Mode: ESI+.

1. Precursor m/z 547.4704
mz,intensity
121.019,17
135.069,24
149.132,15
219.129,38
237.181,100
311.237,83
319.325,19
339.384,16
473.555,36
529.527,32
Ion formula C35H63O4+; adduct and structure open. This scan alone may not settle the call. Some main peaks are unassigned, so the spectrum may be mixed. It comes off at 65.7 min.

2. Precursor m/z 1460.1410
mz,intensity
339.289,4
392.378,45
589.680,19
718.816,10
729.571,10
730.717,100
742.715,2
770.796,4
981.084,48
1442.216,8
Best ion formula, uncertain: C82H161N2O14P2+. Another ion of the same compound would help confirm this. Some main peaks are unassigned, so the spectrum may be mixed. It comes off at 60.9 min.

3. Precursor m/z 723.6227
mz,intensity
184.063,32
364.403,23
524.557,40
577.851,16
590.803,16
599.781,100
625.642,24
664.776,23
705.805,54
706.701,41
Ion formula C43H83N2O6+; adduct and structure open. Another ion of the same compound would help confirm this. It comes off at 64.7 min.

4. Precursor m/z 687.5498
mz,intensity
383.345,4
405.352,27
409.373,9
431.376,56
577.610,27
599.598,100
Ion formula C41H76NaO6+; adduct and structure open. This scan alone may not settle the call. It comes off at 65.0 min.

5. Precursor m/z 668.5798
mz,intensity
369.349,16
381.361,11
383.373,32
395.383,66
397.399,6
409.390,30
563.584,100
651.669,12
Ion formula C40H78NO6+; adduct and structure open. This scan alone may not settle the call. It comes off at 64.1 min.

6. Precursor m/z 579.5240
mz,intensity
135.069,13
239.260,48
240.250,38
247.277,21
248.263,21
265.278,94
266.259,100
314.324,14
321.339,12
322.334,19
Best ion formula, uncertain: C37H69O4+. The selected precursor is its M+2 isotope peak. It comes off at 65.0 min.

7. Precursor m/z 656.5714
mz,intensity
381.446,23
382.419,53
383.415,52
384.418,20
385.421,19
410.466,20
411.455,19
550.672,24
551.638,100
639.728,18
Best ion formula, uncertain: C39H76NO6+. The selected precursor is its M+2 isotope peak. It comes off at 63.0 min.

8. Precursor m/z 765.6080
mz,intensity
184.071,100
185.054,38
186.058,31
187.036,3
Best ion formula, uncertain: C41H86N2O8P+. It comes off at 58.9 min.

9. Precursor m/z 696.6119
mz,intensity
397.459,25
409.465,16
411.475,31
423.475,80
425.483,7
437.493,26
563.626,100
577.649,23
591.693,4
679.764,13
Ion formula C42H82NO6+; adduct and structure open. This scan alone may not settle the call. It comes off at 65.6 min.

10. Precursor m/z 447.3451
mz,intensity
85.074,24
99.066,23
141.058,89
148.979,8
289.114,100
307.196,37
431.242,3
Best ion formula, uncertain: C28H47O4+. This scan alone may not settle the call. Some main peaks are unassigned, so the spectrum may be mixed. It comes off at 64.2 min.

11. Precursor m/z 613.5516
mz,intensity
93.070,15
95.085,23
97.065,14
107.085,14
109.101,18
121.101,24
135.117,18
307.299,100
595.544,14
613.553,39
Neutral losses: H2O to 595.544. Ranked ion formulas (unconfirmed): C41H73O3+ (95% of fragment height). The first would be C41H72O3 as [M+H]+. If C41H73O3+: assigned ions: 595.544 C41H71O2+, 307.299 C21H39O+, 135.117 C10H15+, 121.101 C9H13+, 109.101 C8H13+, 107.085 C8H11+, 97.065 C6H9O+, 95.085 C7H11+, 93.070 C7H9+. It comes off at 59.7 min.

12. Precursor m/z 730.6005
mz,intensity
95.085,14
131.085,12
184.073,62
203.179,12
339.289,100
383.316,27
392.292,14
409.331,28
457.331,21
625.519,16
Fragments with one fitting formula: 131.085 C10H11+, 95.085 C7H11+. It comes off at 63.5 min.

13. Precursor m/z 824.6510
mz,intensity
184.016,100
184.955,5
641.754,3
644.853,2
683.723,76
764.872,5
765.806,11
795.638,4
A weak lead: PC O-40:4, C48H90NO7P, [M+H]+. (p = 0.51). It comes off at 63.7 min.
Fragment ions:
- 184.016 = C7H7NO3P+

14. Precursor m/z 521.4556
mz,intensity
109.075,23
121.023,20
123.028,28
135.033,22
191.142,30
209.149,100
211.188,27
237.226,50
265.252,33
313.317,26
Ion formula C33H61O4+; adduct and structure open. This scan alone may not settle the call. Some main peaks are unassigned, so the spectrum may be mixed. It comes off at 63.0 min.

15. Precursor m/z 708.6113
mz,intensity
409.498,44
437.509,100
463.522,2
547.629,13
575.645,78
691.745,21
Ion formula C43H82NO6+; adduct and structure open. This scan alone may not settle the call. It comes off at 64.8 min.

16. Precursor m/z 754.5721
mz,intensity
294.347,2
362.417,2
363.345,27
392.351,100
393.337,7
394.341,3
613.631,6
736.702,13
Ion formula C43H81NO7P+; adduct and structure open. Class: Glycerophospholipids. This scan alone may not settle the call. (p = 0.98). It comes off at 60.6 min.
Fragment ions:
- 393.337 = C25H45O3+
- 392.351 = C25H46NO2+

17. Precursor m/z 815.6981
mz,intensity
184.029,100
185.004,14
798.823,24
Probably SM 42:1;O2, C47H95N2O6P, as [M+H]+. (p = 0.75). It comes off at 65.8 min.
Fragment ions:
- 184.029 = C8H9O3P+•

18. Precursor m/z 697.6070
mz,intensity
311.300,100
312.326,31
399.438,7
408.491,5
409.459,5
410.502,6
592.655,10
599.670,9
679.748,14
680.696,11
Ion formula C41H81N2O6+; adduct and structure open. Another ion of the same compound would help confirm this. Some main peaks are unassigned, so the spectrum may be mixed. It comes off at 64.6 min.

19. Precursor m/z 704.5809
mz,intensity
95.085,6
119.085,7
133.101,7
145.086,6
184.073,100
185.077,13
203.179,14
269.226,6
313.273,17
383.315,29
Fragments with one fitting formula: 145.086 C7H13O3+, 133.101 C10H13+, 119.085 C9H11+, 95.085 C7H11+. It comes off at 63.4 min.

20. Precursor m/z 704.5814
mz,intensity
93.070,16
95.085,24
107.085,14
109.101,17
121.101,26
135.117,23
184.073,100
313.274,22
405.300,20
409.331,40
Fragments with one fitting formula: 135.117 C10H15+, 121.101 C9H13+, 109.101 C8H13+, 107.085 C8H11+, 95.085 C7H11+, 93.070 C7H9+. It comes off at 62.4 min.

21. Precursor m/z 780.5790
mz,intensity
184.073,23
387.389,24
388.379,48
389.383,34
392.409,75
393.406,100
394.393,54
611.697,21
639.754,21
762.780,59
Best ion formula, uncertain: C45H81NO7P+. The selected precursor is its M+2 isotope peak. It comes off at 58.5 min.

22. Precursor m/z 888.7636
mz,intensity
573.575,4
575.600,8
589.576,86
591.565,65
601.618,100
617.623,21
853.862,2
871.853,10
Ion formula C55H102NO7+; adduct and structure open. Class: Glycerolipids. This scan alone may not settle the call. (p = 0.94). It comes off at 65.4 min.
Fragment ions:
- 617.623 = C42H81O2+

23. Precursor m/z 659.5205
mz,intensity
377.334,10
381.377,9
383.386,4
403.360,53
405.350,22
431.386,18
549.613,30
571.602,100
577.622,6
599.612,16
Ion formula C39H72NaO6+; adduct and structure open. This scan alone may not settle the call. Some main peaks are unassigned, so the spectrum may be mixed. It comes off at 63.1 min.

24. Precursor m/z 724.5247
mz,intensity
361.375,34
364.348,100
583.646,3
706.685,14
Ion formula C41H75NO7P+; adduct and structure open. This scan alone may not settle the call. Some main peaks are unassigned, so the spectrum may be mixed. It comes off at 56.4 min.

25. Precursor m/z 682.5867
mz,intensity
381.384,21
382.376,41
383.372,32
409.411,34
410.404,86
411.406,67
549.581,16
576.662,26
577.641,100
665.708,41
Best ion formula, uncertain: C41H78NO6+. The selected precursor is its M+2 isotope peak. It comes off at 63.3 min.

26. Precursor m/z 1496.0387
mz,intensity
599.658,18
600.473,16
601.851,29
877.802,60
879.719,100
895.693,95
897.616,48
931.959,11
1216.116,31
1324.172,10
Best ion formula, uncertain: C83H150NO17P2+. The selected precursor is its M+1 isotope peak. It comes off at 65.3 min.

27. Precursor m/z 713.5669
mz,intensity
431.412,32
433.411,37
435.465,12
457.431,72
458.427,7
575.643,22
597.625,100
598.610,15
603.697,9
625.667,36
Ion formula C43H78NaO6+; adduct and structure open. This scan alone may not settle the call. Some main peaks are unassigned, so the spectrum may be mixed. It comes off at 65.2 min.

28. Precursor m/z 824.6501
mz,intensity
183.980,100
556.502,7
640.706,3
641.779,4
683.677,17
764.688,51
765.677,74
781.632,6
A weak lead: PC 40:2, C48H92NO8P, [M+H-H2O]+. It comes off at 64.7 min.

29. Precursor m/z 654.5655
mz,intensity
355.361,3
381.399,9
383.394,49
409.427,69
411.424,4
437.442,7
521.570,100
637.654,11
Ion formula C39H76NO6+; adduct and structure open. This scan alone may not settle the call. It comes off at 62.8 min.

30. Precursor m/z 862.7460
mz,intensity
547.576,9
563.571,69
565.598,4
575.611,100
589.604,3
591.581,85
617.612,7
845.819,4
Best ion formula, uncertain: C53H100NO7+. This scan alone may not settle the call. It comes off at 65.1 min.

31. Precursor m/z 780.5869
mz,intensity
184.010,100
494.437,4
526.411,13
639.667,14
Best ion formula, uncertain: C45H83NO7P+. Some main peaks are unassigned, so the spectrum may be mixed. It comes off at 56.8 min.

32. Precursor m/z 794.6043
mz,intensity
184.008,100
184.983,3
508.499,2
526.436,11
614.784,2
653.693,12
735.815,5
Best ion formula, uncertain: C46H85NO7P+. It comes off at 64.0 min.

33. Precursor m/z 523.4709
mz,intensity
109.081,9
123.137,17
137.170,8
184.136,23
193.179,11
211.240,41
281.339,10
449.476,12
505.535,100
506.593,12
Ion formula C33H63O4+; adduct and structure open. This scan alone may not settle the call. It comes off at 63.0 min.

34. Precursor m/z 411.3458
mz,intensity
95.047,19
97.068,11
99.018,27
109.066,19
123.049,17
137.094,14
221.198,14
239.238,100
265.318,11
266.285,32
Best ion formula, uncertain: C25H47O4+. Some main peaks are unassigned, so the spectrum may be mixed. It comes off at 65.2 min.

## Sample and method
Species: Papio anubis
MS platform: LTQ Orbitrap Velos (Thermo Scientific)
Study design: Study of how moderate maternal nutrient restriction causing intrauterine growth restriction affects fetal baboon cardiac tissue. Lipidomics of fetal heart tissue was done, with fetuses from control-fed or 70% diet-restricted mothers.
Material: fetal cardiac tissue
Data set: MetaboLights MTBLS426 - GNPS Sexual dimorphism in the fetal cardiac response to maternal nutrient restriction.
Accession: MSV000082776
